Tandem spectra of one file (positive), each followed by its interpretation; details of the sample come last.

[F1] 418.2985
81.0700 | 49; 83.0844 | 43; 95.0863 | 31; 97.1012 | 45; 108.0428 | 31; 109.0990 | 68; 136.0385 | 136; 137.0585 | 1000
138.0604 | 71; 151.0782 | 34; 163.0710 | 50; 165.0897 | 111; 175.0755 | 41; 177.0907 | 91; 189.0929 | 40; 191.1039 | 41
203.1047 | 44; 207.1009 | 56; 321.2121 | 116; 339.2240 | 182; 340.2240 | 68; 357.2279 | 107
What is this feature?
Ion C25H40NO4+, likely [M+H]+ of C25H39NO4; structure open. A better scan would help confirm this. (p = 0.79). Retention 7.2 min.
Peak formulas, by exact mass: 357.2279: C22H31NO3+• | 340.2240: C22H30NO2+ (loss of C3H10O2) | 207.1009: C12H15O3+ | 203.1047: C13H15O2+ | 177.0907: C11H13O2+ | 175.0755: C11H11O2+ | 165.0897: C10H13O2+ | 137.0585: C8H9O2+ | 136.0385: C7H6NO2+ | 97.1012: C7H13+ | 83.0844: C6H11+ | 81.0700: C6H9+

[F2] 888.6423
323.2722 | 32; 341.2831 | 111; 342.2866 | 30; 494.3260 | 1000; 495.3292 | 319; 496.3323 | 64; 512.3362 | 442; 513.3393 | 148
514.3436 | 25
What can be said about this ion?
Tentative composition C50H86N3O10+. Another ion of the same compound would help confirm this. (p = 0.52). Retention 7.0 min.
Peak formulas, by exact mass: 341.2831: C24H37O+

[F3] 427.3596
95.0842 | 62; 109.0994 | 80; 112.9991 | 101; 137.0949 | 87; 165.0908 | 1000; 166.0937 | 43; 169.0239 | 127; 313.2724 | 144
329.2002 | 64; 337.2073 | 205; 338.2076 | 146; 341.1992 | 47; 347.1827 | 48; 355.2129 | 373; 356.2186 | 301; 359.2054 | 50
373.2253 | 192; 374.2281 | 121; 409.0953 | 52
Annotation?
The ion is C29H47O2+. Another ion of the same compound would help confirm this. Much of the strong signal is not assigned to this ion. Retention 7.3 min.

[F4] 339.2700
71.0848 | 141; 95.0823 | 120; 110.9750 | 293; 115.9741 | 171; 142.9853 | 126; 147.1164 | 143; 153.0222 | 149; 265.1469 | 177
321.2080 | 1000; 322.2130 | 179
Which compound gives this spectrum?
Small ions: 147.1164 C11H15+, 71.0848 C5H11+. No confident formula. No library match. Retention 7.1 min.

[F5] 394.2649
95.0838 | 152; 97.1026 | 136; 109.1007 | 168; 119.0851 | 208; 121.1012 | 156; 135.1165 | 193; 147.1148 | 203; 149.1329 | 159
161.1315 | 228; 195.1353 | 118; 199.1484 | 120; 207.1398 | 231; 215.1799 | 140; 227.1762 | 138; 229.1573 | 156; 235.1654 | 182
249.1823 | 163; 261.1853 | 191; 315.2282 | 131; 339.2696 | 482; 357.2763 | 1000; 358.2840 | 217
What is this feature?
Mass differences fit HCl to 358.2840. Small ions: 161.1315 C12H17+, 135.1165 C10H15+, 121.1012 C9H13+, 119.0851 C9H11+, 109.1007 C8H13+. No confident formula. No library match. Retention 7.1 min.

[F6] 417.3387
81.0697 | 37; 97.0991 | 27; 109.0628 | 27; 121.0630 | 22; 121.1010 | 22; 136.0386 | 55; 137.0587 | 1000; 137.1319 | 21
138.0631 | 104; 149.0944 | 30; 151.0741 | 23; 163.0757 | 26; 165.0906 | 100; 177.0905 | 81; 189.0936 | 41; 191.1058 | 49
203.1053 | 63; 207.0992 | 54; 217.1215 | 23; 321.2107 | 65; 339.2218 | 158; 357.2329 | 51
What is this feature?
Tentative composition C27H45O3+. (p = 0.88). Retention 7.2 min.
Peak formulas, by exact mass: 207.0992: C12H15O3+ | 203.1053: C13H15O2+ | 191.1058: C12H15O2+ | 177.0905: C11H13O2+ | 165.0906: C10H13O2+ | 137.0587: C8H9O2+

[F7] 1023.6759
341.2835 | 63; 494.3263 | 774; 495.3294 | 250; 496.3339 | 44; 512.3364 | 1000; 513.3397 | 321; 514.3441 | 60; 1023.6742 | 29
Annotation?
Tentative composition C62H91N2O10+. Class: Steroids and steroid derivatives. (p = 0.90). Retention 7.0 min.
Candidates for C31H45NO5 [2M+H]+, with the chance of each: CC(CCC(=O)Nc1ccc(O)c(C(=O)O)c1)C1CCC2C3CCC4CC(O)CCC4(C)C3CCC12C (in silico), p=0.19 | other, p=0.81
Peak formulas, by exact mass: 341.2835: C24H37O+

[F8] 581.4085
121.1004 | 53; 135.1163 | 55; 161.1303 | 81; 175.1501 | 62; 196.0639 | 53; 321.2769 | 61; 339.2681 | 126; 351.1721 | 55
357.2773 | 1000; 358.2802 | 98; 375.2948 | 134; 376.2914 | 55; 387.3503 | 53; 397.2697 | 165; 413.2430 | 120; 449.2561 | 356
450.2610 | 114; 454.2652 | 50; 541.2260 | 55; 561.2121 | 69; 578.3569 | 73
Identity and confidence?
Small ions: 135.1163 C10H15+, 121.1004 C9H13+. No confident formula. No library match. Retention 7.1 min.

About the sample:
Organism or sample type: Homo sapiens
Mass spectrometer: maXis
Preparation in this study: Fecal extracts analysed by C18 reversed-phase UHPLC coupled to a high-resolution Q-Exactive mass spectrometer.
Sample: clinical group: ulcerative colitis; material: feces
Dataset: IBD Severity Part 2 Human Samples
Tags: Human, IBD, Fecal, Serum
